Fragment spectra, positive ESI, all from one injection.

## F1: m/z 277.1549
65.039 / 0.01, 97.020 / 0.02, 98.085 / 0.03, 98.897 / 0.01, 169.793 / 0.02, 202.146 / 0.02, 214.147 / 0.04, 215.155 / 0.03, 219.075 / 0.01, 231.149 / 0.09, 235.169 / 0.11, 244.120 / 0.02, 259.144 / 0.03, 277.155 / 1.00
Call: Neutral losses: H2O to 259.144, CH2O2 to 231.149. Assigned ions: 259.144 C15H19N2O2+, 231.149 C14H19N2O+, 215.155 C14H19N2+, 65.039 C5H5+. Ion formula probably C15H21N2O3+. Retention 3.1 min.

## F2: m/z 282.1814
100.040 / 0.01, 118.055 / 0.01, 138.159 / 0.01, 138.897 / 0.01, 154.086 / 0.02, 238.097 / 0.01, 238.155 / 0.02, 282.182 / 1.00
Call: Main product ions: 238.155 C12H20N3O2+, 154.086 C8H12NO2+, 100.040 C4H6NO2+. C14H24N3O3+; most likely C14H23N3O3 as [M+H]+. No structure assigned. Retention 2.3 min.

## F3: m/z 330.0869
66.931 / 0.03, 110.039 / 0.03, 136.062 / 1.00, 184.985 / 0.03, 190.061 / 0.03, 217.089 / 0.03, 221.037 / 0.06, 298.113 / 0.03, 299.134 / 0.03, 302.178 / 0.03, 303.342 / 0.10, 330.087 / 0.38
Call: Small ions: 136.062 C5H6N5+. Formula candidates: C11H16N5O5S+ 0.30. Retention 1.1 min.

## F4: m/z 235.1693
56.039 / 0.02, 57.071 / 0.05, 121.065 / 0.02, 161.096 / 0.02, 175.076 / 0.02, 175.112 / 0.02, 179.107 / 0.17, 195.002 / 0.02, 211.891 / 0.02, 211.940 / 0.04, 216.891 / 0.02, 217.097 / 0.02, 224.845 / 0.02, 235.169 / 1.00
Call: Neutral losses: C4H8 to 179.107. C15H23O2+; most likely C15H22O2 as [M+H]+. No structure assigned. Retention 2.0 min.
Ranked candidates for C15H22O2 [M+H]+: 0.22 3,5-Ditert-butyl-4-hydroxybenzaldehyde, CC(C)(C)c1cc(C=O)cc(C(C)(C)C)c1O; 0.78 other

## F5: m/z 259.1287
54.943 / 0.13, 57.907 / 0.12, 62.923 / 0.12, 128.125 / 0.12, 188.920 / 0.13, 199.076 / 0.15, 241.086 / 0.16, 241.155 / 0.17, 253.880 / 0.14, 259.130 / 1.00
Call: The ion is C11H19N2O5+. A better scan would help confirm this. Retention 1.4 min.

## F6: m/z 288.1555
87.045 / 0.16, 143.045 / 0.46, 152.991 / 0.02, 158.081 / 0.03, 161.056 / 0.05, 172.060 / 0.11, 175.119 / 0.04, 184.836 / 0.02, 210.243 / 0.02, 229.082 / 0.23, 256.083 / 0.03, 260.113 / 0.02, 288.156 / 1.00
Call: Neutral losses: C3H9N to 229.082. Small ions: 143.045 C5H7N2O3+, 87.045 C4H7O2+. Retention 1.2 min.

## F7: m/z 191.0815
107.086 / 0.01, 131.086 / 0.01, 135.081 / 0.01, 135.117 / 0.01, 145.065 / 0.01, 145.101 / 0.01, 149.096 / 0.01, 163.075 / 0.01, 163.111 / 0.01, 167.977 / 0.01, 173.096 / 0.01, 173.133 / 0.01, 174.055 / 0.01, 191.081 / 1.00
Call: Neutral losses: NH3 to 174.055. Fragment formulas: 174.055 C10H8NO2+, 135.081 C9H11O+, 107.086 C8H11+. Ion formula probably C10H11N2O2+. Retention 1.7 min.

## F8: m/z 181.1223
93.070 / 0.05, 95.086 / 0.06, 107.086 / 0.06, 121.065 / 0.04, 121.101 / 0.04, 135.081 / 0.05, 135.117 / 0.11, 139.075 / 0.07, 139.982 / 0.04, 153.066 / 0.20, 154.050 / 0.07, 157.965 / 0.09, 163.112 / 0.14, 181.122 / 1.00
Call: Neutral losses: H2O to 163.112, C3H6 to 139.075, CH2O2 to 135.117, C2H6O to 135.081. Small ions: 163.112 C11H15O+, 135.117 C10H15+, 107.086 C8H11+, 95.086 C7H11+, 93.070 C7H9+. Retention 2.6 min.

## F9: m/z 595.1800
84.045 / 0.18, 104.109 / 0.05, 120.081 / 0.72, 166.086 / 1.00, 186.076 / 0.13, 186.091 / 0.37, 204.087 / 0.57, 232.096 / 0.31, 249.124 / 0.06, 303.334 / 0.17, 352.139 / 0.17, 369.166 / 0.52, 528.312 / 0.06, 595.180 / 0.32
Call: Small ions: 120.081 C8H10N+, 84.045 C4H6NO+. Retention 4.7 min.

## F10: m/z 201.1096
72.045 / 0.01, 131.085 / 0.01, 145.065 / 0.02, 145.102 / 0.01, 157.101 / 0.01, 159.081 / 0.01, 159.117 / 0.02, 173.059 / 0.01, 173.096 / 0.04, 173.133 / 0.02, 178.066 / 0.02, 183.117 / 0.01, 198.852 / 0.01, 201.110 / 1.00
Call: Unknown. Retention 4.3 min.

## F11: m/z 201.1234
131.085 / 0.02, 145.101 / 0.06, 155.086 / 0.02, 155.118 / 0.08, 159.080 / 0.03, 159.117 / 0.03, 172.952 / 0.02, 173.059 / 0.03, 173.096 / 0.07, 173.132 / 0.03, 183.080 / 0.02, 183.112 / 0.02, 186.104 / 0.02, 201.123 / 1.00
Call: Neutral losses: H2O to 183.112, CH2O2 to 155.118. Fragment formulas: 183.112 C9H15N2O2+, 155.118 C8H15N2O+. Ion formula probably C9H17N2O3+. Retention 0.8 min.

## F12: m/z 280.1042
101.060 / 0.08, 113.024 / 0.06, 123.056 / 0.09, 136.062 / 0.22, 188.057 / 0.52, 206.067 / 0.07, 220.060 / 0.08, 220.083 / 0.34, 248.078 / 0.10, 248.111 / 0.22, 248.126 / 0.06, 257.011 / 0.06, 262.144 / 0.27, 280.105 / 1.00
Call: Neutral losses: CH4O to 248.078, C2H4O2 to 220.083. Fragment formulas: 248.078 C10H10N5O3+, 220.083 C9H10N5O2+, 188.057 C8H6N5O+, 136.062 C5H6N5+, 123.056 C6H7N2O+, 101.060 C5H9O2+. C11H14N5O4+; most likely C11H13N5O4 as [M+H]+. No structure assigned. Class: Carboxylic acids and derivatives. Retention 5.0 min.
Ranked candidates for C11H13N5O4 [M+H]+: 0.17 COC(=O)CC(Nc1ncnc2nc[nH]c12)C(=O)OC (in silico); 0.83 other

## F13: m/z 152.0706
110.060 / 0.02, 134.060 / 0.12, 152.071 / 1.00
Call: Neutral losses: H2O to 134.060, C2H2O to 110.060. The ion is C8H10NO2+. A better scan would help confirm this. Retention 2.7 min.
Ranked candidates for C8H11NO3 [M+H-H2O]+: 0.30 pyridoxine, Cc1ncc(CO)c(CO)c1O; 0.70 other

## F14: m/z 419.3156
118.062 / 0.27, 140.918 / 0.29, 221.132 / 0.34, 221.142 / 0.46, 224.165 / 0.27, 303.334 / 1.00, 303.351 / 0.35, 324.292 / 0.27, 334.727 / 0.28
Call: Ion formula probably C26H43O4+. Retention 4.7 min.

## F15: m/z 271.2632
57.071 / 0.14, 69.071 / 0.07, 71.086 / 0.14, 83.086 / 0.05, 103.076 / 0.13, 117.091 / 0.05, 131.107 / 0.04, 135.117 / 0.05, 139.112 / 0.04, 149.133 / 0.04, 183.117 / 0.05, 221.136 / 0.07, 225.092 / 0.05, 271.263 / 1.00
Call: Peaks explained: 103.076 C5H11O2+, 71.086 C5H11+, 69.071 C5H9+, 57.071 C4H9+. C17H35O2+; most likely C17H34O2 as [M+H]+. No structure assigned. Retention 1.7 min.

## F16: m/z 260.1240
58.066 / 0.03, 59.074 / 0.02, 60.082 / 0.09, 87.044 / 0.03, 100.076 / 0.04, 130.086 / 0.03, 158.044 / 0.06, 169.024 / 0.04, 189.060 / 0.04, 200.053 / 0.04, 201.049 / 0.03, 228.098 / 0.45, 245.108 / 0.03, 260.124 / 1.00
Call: Neutral losses: CH4O to 228.098. Ion formula probably C10H18N3O5+. This spectrum alone may not be enough to confirm it. Retention 0.8 min.

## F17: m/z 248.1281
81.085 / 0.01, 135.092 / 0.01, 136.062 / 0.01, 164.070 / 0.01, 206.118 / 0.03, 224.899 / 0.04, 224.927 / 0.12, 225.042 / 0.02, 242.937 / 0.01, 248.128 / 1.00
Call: Neutral losses: C2H2O to 206.118. Retention 2.4 min.

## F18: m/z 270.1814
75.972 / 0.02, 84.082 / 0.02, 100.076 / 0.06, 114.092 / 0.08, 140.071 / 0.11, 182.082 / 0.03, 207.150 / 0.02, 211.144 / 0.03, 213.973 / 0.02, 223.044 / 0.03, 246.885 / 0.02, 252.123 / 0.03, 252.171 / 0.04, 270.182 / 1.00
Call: Neutral losses: H2O to 252.171. Fragments: 252.171 C13H22N3O2+, 140.071 C7H10NO2+, 114.092 C6H12NO+, 100.076 C5H10NO+. Ion formula probably C13H24N3O3+. Retention 1.1 min.

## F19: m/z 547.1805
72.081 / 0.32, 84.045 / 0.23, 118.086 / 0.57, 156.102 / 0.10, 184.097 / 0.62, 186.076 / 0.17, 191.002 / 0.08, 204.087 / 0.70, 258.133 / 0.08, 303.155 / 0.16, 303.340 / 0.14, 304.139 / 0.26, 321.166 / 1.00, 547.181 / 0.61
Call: Small ions: 156.102 C8H14NO2+, 118.086 C5H12NO2+, 84.045 C4H6NO+, 72.081 C4H10N+. Retention 1.5 min.

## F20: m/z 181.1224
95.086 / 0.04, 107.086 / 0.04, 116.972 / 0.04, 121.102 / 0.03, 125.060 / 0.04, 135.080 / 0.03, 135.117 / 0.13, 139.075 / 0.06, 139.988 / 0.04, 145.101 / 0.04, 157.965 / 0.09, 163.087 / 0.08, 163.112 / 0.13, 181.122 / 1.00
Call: Neutral losses: H2O to 163.112, 2 H2O to 145.101, C3H6 to 139.075, CH2O2 to 135.117. Main product ions: 163.112 C11H15O+, 135.117 C10H15+. C11H17O2+; most likely C11H16O2 as [M+H]+. No structure assigned. Retention 1.3 min.

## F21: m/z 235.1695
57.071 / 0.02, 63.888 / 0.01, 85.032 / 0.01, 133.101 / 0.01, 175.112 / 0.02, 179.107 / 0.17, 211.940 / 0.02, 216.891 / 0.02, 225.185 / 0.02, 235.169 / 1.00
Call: Neutral losses: C4H8 to 179.107. Fragment formulas: 179.107 C11H15O2+, 57.071 C4H9+. [M+H]+ of C15H22O2, probably 3,5-Ditert-butyl-4-hydroxybenzaldehyde, CC(C)(C)c1cc(C=O)cc(C(C)(C)C)c1O. Retention 3.2 min.
Ranked candidates for C15H22O2 [M+H]+: 0.70 3,5-Ditert-butyl-4-hydroxybenzaldehyde, CC(C)(C)c1cc(C=O)cc(C(C)(C)C)c1O; 0.17 3,5-Di-tert-butylsalicylaldehyde, CC(C)(C)c1cc(C=O)c(O)c(C(C)(C)C)c1; 0.13 other

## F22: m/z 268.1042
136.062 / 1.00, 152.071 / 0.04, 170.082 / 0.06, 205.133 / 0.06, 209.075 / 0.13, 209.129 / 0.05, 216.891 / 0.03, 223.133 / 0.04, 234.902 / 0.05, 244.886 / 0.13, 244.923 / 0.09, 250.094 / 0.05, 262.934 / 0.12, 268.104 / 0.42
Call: Neutral losses: C5H8O4 to 136.062. Main product ions: 250.094 C10H12N5O3+, 170.082 C8H12NO3+, 136.062 C5H6N5+. C10H14N5O4+; most likely C10H13N5O4 as [M+H]+. No structure assigned. Retention 1.0 min.
Ranked candidates for C10H13N5O4 [M+H]+: 0.29 Adenosine, Nc1ncnc2c1ncn2C1OC(CO)C(O)C1O; 0.12 2-(hydroxymethyl)-5-(2-imino-1H-purin-9-yl)oxolane-3,4-diol, N=c1nc2c(c[nH]1)ncn2C1OC(CO)C(O)C1O; 0.05 2-(6-aminopurin-9-yl)oxane-3,4,5-triol, Nc1ncnc2c1ncn2C1OCC(O)C(O)C1O; 0.54 other

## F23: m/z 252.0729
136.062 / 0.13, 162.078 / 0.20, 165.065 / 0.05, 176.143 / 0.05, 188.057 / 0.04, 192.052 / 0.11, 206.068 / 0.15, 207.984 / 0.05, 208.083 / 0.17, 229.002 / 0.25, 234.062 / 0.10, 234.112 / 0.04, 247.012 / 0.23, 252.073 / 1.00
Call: Neutral losses: H2O to 234.062, CO2 to 208.083, CH2O2 to 206.068, C2H4O2 to 192.052. Fragments: 234.062 C9H8N5O3+, 208.083 C8H10N5O2+, 206.068 C8H8N5O2+, 192.052 C7H6N5O2+, 162.078 C7H8N5+, 136.062 C5H6N5+. C9H10N5O4+; most likely C9H9N5O4 as [M+H]+. No structure assigned. Class: Carboxylic acids and derivatives. Retention 1.1 min.
Ranked candidates for C9H9N5O4 [M+H]+: 0.38 2-(9H-purin-6-ylamino)butanedioic acid, O=C(O)CC(Nc1ncnc2[nH]cnc12)C(=O)O; 0.62 other

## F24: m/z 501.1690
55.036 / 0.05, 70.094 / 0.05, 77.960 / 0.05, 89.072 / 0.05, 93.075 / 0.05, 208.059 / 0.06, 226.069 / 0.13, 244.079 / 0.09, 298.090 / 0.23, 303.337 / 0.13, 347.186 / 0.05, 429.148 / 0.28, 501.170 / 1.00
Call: Neutral losses: C8H13NO5 to 298.090. Fragment formulas: 429.148 C16H26N2NaO10+, 298.090 C11H17NNaO7+, 244.079 C8H15NNaO6+, 226.069 C8H13NNaO5+. [M+Na]+ of C19H30N2O12, probably (NAG)(anNAM)-None, CC(=O)NC1C(OC2C3COC(O3)C(NC(C)=O)C2OC(C)C(=O)O)OC(CO)C(O)C1O. Retention 1.6 min.
Ranked candidates for C19H30N2O12 [M+Na]+: 0.73 (NAG)(anNAM)-None, CC(=O)NC1C(OC2C3COC(O3)C(NC(C)=O)C2OC(C)C(=O)O)OC(CO)C(O)C1O; 0.27 other

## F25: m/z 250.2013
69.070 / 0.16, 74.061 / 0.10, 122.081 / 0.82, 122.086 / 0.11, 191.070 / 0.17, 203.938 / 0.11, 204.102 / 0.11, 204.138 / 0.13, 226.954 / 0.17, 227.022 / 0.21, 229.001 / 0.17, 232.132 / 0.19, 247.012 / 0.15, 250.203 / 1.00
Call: Main product ions: 122.081 C4H12NO3+, 69.070 C5H9+. Ion formula probably C12H28NO4+. Retention 5.3 min.

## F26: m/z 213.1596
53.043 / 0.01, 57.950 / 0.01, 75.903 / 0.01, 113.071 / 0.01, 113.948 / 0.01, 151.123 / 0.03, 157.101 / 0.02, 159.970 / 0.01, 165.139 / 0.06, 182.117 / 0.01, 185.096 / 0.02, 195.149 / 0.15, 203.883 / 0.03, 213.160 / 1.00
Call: Neutral losses: H2O to 195.149. Main product ions: 195.149 C11H19N2O+, 165.139 C10H17N2+, 151.123 C9H15N2+, 113.071 C5H9N2O+. C11H21N2O2+; most likely C11H20N2O2 as [M+H]+. No structure assigned. Retention 4.3 min.

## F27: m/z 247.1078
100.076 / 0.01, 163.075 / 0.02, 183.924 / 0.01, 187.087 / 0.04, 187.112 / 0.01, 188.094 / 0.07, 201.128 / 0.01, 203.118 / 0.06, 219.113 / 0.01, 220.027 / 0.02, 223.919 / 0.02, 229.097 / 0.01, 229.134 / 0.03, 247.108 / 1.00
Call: Neutral losses: H2O to 229.097, CO to 219.113, CO2 to 203.118, C2H4O2 to 187.087. C13H15N2O3+; most likely C13H14N2O3 as [M+H]+. No structure assigned. Retention 5.0 min.

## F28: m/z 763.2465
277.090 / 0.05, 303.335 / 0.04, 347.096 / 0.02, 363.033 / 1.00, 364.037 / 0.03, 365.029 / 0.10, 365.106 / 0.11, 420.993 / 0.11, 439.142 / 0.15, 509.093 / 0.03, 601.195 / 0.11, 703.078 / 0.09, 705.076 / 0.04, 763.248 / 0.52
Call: Neutral losses: C6H10O5 to 601.195, C12H20O10 to 439.142. Retention 0.8 min.

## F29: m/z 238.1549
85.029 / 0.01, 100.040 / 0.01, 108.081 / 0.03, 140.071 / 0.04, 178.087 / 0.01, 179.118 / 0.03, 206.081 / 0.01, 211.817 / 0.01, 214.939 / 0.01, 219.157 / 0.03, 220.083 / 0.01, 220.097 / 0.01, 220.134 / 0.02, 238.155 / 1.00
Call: Small ions: 140.071 C7H10NO2+, 108.081 C7H10N+, 100.040 C4H6NO2+, 85.029 C4H5O2+. Retention 0.9 min.

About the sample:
Listed for the study as a whole: Synechococcus, environmental samples
Instrument: Orbitrap QExactive HF
Preparation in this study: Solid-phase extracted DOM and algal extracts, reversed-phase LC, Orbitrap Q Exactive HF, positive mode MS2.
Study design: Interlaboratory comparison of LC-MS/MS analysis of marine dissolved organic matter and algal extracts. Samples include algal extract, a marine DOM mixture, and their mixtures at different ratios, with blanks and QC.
Sample: material: algal extract
Data set: DOM Interlab-LCMS 2021 - lab15
Keywords: DOM, Interlab Study
Repository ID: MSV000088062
